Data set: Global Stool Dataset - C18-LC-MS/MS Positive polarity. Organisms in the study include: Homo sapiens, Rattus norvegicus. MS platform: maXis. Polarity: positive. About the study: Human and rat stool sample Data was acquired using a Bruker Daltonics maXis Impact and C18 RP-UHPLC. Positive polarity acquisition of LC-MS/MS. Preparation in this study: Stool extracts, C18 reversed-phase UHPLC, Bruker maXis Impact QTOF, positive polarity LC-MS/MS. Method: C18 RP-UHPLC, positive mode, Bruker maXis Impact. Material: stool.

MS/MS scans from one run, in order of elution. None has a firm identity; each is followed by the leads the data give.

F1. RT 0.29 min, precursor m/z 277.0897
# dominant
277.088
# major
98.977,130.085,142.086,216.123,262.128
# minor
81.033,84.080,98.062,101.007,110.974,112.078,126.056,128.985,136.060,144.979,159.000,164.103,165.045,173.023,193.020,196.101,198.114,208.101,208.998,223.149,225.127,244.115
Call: Small ions: 126.056 C6H8NO2+, 84.080 C5H10N+.

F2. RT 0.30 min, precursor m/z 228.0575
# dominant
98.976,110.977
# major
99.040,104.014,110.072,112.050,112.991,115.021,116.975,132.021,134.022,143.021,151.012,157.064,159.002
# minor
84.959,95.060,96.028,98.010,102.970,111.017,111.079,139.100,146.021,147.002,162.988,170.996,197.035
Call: Unknown.

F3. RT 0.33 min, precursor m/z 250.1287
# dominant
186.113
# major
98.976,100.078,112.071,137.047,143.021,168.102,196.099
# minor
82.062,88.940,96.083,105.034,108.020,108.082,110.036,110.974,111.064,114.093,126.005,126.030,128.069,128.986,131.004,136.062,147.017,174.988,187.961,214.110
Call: Best ion formula, uncertain: C10H20NO6+.
